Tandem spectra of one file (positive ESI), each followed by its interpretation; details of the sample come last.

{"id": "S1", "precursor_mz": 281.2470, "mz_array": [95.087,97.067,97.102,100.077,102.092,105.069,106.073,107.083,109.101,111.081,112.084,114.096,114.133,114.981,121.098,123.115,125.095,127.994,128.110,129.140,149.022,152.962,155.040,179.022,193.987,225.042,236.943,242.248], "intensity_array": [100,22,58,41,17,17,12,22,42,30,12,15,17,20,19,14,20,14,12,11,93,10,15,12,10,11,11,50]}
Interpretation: Best ion formula, uncertain: C18H33O2+. Some main peaks are unassigned, so the spectrum may be mixed. Elutes at 761 s.

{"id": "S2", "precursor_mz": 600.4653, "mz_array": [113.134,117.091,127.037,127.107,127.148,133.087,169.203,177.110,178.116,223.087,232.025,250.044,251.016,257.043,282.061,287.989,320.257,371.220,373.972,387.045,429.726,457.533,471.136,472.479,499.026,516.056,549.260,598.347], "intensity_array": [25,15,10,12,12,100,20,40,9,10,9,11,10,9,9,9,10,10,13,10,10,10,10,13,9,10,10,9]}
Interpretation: Tentatively Polidocanol, CCCCCCCCCCCCOCCOCCOCCOCCOCCOCCOCCOCCOCCO or a related isomer (C30H62O10, [M+NH4]+). Elutes at 764 s.
Possible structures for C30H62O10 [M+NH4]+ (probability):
  Polidocanol, CCCCCCCCCCCCOCCOCCOCCOCCOCCOCCOCCOCCOCCO (62%)
  CCCCCCCCCCCCC(O)COCCOCCOCCOCCOCCOCCOCCOCCO (4%)
  something else (34%)
Annotated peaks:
  113.134 C8H17+
  117.091 C6H13O2+
  127.148 C9H19+
  133.087 C6H13O3+
  320.257 C20H34NO2+

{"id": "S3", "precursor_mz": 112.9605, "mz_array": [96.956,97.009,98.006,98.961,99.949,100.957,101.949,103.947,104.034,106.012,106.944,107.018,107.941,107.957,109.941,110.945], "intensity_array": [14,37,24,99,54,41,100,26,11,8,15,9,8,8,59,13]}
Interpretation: Reads as inorganic or metal-containing ion. Elutes at 743 s.

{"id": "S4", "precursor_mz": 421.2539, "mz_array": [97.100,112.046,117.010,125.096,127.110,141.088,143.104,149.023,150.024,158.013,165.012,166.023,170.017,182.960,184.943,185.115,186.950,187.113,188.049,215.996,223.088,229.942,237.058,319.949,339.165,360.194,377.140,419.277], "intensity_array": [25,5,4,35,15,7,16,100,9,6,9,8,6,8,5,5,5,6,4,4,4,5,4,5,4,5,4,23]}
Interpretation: Best ion formula, uncertain: C24H37O6+. A better scan would help confirm this. Elutes at 775 s.
Annotated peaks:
  97.100 C7H13+
  125.096 C8H13O+
  127.110 C8H15O+
  149.023 C8H5O3+
  185.115 C10H17O3+
  187.113 C13H15O+

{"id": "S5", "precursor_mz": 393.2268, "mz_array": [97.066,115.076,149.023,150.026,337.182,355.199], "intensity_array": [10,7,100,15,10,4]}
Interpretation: Best ion formula, uncertain: C22H33O6+. Elutes at 746 s.
Annotated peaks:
  97.066 C6H9O+
  115.076 C6H11O2+
  149.023 C8H5O3+

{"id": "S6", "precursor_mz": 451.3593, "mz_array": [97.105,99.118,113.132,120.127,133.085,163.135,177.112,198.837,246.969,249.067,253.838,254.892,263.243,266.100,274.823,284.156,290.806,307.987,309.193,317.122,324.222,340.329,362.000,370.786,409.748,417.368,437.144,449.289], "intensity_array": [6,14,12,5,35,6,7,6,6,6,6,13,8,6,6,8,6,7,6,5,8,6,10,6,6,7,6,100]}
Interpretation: Best ion formula, uncertain: C24H51O7+. This ion alone may not settle the call. Some main peaks are unassigned, so the spectrum may be mixed. Elutes at 769 s.

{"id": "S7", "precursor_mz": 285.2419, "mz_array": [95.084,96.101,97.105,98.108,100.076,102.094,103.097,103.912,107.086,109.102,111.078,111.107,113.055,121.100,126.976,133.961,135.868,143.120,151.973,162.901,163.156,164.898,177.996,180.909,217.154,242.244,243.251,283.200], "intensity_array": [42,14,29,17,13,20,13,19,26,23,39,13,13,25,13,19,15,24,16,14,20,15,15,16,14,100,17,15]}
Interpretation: Best ion formula, uncertain: C17H33O3+. Some main peaks are unassigned, so the spectrum may be mixed. Elutes at 761 s.

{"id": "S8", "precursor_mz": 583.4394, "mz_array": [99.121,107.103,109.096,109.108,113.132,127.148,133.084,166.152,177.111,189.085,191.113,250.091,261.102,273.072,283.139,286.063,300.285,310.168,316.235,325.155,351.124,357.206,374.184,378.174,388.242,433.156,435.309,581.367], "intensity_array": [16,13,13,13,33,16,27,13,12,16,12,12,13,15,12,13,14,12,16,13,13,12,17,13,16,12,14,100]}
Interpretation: Best ion formula, uncertain: C30H63O10+. Some main peaks are unassigned, so the spectrum may be mixed. Elutes at 763 s.

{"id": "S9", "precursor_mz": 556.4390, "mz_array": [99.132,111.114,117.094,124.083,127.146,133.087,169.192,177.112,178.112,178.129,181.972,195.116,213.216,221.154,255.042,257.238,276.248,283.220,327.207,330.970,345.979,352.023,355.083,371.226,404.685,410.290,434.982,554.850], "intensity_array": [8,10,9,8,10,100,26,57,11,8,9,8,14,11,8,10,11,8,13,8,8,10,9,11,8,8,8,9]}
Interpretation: Ion C28H62NO9+, likely [M+NH4]+ of C28H58O9; structure open. Elutes at 764 s.
Possible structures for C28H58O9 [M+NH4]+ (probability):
  Octaethylene glycol monododecyl ether, CCCCCCCCCCCCOCCOCCOCCOCCOCCOCCOCCOCCO (50%)
  CCCCCCOCCOCCOCCOCCOCCOCCOCCOCCOCCCCCC (4%)
  something else (46%)
Annotated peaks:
  133.087 C6H13O3+
  177.112 C8H17O4+
  195.116 C15H15+
  221.154 C14H21O2+
  371.226 C16H35O9+

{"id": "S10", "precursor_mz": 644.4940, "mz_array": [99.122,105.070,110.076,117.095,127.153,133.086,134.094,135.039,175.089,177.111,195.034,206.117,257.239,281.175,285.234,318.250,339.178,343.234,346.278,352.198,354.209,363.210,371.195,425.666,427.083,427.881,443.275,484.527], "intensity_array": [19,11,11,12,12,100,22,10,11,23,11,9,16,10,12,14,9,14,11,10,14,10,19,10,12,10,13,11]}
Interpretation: Best ion formula, uncertain: C32H70NO11+. Elutes at 762 s.
Possible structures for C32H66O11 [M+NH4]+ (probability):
  CCCCCCCCCCCCOCCOCCOCCOCCOCCOCCOCCOCCOCCOCCO (38%)
  something else (62%)
Annotated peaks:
  105.070 C8H9+
  133.086 C6H13O3+
  177.111 C8H17O4+
  206.117 C12H16NO2+
  281.175 C16H25O4+
  346.278 C22H36NO2+
  352.198 C15H30NO8+

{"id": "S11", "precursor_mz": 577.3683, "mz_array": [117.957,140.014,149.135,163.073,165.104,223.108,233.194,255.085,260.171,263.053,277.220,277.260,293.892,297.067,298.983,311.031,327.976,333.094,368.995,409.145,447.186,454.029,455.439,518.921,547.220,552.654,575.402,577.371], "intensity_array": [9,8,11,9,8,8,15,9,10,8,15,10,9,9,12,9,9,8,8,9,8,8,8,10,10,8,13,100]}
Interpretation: Best ion formula, uncertain: C28H58KO9+. This ion alone may not settle the call. Elutes at 766 s.

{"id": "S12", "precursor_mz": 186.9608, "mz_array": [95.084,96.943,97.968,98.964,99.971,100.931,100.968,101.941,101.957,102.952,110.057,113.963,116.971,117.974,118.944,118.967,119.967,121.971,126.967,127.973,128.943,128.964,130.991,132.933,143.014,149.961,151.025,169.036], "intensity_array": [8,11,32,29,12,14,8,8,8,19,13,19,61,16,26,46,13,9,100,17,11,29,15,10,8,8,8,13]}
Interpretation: Reads as inorganic or metal-containing ion. A better scan would help confirm this. Elutes at 749 s.

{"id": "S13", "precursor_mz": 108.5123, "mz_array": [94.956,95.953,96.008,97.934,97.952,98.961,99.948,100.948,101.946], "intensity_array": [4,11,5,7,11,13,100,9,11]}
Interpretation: Reads as inorganic or metal-containing ion. Elutes at 746 s.

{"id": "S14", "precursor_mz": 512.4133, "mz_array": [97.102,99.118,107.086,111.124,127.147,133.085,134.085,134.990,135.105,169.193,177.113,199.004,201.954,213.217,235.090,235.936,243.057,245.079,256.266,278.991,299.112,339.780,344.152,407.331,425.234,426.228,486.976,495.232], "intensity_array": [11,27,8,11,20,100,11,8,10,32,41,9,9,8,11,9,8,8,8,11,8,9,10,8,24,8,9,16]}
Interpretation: Tentatively Dodecylheptaglycol, CCCCCCCCCCCCOCCOCCOCCOCCOCCOCCOCCO or a related isomer (C26H54O8, [M+NH4]+). Elutes at 768 s.
Possible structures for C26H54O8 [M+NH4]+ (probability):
  Dodecylheptaglycol, CCCCCCCCCCCCOCCOCCOCCOCCOCCOCCOCCO (69%)
  something else (31%)
Annotated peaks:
  97.102 C7H13+
  99.118 C7H15+
  107.086 C8H11+
  127.147 C9H19+
  133.085 C6H13O3+
  177.113 C8H17O4+
  256.266 C16H34NO+

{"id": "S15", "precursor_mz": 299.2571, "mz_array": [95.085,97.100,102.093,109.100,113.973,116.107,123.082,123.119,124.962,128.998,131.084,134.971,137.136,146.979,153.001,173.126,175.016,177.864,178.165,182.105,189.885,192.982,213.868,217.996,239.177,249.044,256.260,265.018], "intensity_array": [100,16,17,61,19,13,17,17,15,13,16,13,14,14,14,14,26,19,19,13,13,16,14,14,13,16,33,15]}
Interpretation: Best ion formula, uncertain: C18H35O3+. Some main peaks are unassigned, so the spectrum may be mixed. Elutes at 758 s.

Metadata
Species: Penicillium solitum
Acquired on: compact
Preparation in this study: Cultures grown on Cheese Curd Agar, extracted with acetonitrile, analysed by LC-MS/MS on a Bruker compact instrument.
Study design: Wild type and laeA regulator mutant Penicillium solitum were grown on cheese curd agar and extracted with acetonitrile. The design compares the secondary metabolite profiles of the mutant with wild type, with an uninoculated agar control.
Genotype: wild type
Medium: Cheese Curd Agar
Method: LC-MS/MS, Bruker compact
Extract: acetonitrile
Title: 20200304 WT laeA P.solitum extracts
Keywords: fungi, laeA
MassIVE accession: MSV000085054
